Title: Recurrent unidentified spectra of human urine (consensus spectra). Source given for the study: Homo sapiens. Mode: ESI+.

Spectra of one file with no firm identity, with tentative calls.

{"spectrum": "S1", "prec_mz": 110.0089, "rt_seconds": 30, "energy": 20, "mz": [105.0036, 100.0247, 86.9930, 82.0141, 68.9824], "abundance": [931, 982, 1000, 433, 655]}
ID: Probably not a sample metabolite as such: magnesium adduct ion, MgC3H4NO2+. Confidence 0.97.

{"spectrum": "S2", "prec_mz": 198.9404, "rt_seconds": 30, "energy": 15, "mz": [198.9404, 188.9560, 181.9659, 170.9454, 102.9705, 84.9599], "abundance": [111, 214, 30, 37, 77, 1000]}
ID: Likely inorganic or metal-containing ion. Confidence 0.80.

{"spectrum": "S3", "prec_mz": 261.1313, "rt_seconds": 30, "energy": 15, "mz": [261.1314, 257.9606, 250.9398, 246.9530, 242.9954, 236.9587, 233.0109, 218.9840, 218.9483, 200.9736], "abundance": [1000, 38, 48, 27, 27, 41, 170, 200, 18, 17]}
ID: Ion formula C10H22NaO6+; adduct and structure open. This ion alone may not settle the call.

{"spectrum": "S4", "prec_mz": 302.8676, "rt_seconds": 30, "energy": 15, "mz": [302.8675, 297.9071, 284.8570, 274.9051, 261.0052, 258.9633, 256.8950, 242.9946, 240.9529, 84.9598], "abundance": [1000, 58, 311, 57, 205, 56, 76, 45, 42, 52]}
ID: Likely inorganic or metal-containing ion. Confidence 0.65.

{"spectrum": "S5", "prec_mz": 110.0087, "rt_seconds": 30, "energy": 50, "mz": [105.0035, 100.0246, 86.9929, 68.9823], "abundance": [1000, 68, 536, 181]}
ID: Probably not a sample metabolite as such: magnesium adduct ion, MgC3H4NO2+. Confidence 0.97.

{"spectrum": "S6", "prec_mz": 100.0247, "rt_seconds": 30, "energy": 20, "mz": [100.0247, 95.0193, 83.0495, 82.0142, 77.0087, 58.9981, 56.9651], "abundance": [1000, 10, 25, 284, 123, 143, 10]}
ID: Probably not a sample metabolite as such: magnesium adduct ion, MgC2H6NO2+. A better scan would help confirm this. Confidence 0.86.

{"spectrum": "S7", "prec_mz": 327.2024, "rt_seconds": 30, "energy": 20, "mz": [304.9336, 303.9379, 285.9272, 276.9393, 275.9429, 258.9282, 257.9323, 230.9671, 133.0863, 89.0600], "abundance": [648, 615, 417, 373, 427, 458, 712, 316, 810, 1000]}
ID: Best ion formula, uncertain: C14H31O8+. A better scan would help confirm this. Much of the strong signal is not assigned to this ion.

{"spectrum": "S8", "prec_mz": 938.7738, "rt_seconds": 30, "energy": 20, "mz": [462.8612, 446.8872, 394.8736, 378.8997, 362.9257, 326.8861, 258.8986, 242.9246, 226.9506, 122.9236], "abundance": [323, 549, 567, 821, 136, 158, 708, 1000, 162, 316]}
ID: Probably not a sample metabolite as such: salt cluster ion, C13H13O26Na12K2+. Confidence 0.73.

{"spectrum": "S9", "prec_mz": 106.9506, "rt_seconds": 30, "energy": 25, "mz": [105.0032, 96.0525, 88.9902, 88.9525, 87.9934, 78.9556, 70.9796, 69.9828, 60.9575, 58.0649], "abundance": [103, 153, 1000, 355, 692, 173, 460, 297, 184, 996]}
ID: Neutral losses: CO to 78.9556. Formula: undetermined. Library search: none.

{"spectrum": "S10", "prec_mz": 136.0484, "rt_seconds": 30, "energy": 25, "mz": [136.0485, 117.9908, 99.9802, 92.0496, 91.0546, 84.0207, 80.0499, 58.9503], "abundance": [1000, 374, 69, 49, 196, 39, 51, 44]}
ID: Formula: undetermined. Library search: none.

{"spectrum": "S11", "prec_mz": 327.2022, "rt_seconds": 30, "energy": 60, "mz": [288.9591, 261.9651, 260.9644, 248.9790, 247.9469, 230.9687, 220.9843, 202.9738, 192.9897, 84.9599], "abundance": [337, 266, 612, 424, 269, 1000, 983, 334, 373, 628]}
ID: Ion formula C14H31O8+; adduct and structure open. A better scan would help confirm this. Much of the strong signal is not assigned to this ion.

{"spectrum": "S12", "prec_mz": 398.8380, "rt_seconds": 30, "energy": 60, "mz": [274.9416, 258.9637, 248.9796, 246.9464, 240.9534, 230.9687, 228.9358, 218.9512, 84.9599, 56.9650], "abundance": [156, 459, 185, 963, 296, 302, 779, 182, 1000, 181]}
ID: Likely inorganic or metal-containing ion. Confidence 0.65.

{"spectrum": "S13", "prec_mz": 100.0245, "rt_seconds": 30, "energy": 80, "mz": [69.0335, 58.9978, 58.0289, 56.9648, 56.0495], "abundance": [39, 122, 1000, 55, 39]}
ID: Probably not a sample metabolite as such: magnesium adduct ion, MgC2H6NO2+. A better scan would help confirm this. Confidence 0.86.

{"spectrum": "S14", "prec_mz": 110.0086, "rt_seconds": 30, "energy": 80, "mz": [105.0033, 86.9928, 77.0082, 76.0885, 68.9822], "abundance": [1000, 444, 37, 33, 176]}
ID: Probably not a sample metabolite as such: magnesium adduct ion, MgC3H4NO2+. Confidence 0.97.

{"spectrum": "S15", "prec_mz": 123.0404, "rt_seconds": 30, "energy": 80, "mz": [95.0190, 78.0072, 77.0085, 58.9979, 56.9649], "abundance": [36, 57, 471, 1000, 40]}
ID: Probably not a sample metabolite as such: magnesium adduct ion, MgC4H7N2O+. A better scan would help confirm this. Confidence 0.87.

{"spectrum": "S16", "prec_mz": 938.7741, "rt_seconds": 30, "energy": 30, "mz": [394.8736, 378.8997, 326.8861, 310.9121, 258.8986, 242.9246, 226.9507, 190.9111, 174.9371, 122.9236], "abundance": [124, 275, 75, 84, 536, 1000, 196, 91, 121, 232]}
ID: Probably not a sample metabolite as such: salt cluster ion, C13H13O26Na12K2+. Confidence 0.73.

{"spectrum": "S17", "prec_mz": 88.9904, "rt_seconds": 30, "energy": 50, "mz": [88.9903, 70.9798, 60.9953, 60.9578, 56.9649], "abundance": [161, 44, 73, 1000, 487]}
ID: Likely inorganic or metal-containing ion. Confidence 0.65.

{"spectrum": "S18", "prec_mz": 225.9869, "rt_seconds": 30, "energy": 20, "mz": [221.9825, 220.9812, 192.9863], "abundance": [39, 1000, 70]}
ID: Likely inorganic or metal-containing ion. Confidence 0.80.

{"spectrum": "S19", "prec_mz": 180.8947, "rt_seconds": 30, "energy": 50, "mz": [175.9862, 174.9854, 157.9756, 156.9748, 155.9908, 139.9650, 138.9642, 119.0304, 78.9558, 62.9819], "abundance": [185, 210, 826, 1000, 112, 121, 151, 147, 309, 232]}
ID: Likely inorganic or metal-containing ion. Confidence 0.80.

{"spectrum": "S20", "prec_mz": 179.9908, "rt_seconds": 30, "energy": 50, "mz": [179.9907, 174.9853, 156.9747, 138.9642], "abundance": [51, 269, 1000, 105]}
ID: Likely inorganic or metal-containing ion. Confidence 0.80.

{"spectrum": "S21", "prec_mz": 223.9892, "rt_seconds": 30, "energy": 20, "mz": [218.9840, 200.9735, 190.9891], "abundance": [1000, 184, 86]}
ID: Likely metal adduct ion. Confidence 0.58.

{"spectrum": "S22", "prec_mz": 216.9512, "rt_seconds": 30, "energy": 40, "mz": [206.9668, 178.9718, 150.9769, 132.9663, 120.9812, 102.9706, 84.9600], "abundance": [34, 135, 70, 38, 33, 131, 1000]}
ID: Likely inorganic or metal-containing ion. Confidence 0.80.

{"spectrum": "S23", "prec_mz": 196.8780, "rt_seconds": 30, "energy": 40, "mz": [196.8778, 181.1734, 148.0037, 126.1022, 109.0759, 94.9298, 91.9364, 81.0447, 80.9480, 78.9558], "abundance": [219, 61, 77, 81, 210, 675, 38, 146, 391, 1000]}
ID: Likely inorganic or metal-containing ion. Confidence 0.80.

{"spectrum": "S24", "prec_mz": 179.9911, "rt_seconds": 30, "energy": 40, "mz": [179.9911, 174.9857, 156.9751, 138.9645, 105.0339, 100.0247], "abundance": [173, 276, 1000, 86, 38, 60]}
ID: Likely inorganic or metal-containing ion. Confidence 0.80.

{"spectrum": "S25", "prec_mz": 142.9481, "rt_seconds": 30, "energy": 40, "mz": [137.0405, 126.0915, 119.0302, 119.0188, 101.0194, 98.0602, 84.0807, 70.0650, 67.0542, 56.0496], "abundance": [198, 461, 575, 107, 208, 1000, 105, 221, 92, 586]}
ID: Formula: undetermined. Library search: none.

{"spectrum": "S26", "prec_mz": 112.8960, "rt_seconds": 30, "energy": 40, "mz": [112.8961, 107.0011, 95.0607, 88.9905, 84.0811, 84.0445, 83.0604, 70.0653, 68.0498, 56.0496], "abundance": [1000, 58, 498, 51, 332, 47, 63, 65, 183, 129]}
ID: Formula: undetermined. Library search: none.

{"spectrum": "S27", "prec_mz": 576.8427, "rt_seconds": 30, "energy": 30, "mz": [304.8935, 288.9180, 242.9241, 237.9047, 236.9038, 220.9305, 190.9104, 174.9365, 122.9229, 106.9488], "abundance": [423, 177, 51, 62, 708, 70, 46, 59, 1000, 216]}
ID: Likely inorganic or metal-containing ion. Confidence 0.80.

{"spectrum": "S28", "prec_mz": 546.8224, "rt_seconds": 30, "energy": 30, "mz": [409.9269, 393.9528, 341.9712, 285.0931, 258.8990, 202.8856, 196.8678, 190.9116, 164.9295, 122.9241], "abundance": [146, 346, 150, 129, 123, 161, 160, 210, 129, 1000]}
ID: Likely inorganic or metal-containing ion. Confidence 0.65.

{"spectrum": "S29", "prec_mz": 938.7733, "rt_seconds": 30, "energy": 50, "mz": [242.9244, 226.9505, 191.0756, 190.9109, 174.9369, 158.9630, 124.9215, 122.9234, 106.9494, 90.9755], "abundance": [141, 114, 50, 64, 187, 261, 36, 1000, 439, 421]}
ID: Probably not a sample metabolite as such: salt cluster ion, C13H13O26Na12K2+. A better scan would help confirm this. Confidence 0.72.

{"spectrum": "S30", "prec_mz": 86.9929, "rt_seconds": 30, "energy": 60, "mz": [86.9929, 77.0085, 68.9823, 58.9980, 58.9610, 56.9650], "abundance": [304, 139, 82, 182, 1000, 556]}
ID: Likely inorganic or metal-containing ion. Confidence 0.80.

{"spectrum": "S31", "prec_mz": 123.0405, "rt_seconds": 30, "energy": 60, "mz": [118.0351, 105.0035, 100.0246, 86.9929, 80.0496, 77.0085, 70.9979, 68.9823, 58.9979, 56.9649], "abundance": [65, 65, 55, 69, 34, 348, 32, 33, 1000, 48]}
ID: Probably not a sample metabolite as such: magnesium adduct ion, MgC4H7N2O+. Confidence 0.57.

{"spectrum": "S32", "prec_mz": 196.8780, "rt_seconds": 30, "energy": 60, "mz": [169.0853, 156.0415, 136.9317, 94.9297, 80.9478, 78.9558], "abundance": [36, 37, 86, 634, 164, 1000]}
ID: Likely inorganic or metal-containing ion. Confidence 0.80.

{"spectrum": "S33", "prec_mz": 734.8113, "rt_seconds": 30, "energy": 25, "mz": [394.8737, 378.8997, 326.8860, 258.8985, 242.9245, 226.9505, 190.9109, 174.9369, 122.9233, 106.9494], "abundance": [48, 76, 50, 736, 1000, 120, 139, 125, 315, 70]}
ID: Probably not a sample metabolite as such: salt cluster ion, C10O10F15Na4K2+. Confidence 0.88.

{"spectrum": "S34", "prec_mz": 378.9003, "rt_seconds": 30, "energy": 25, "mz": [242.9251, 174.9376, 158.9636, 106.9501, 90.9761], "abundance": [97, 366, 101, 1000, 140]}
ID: Likely inorganic or metal-containing ion. Confidence 0.80.
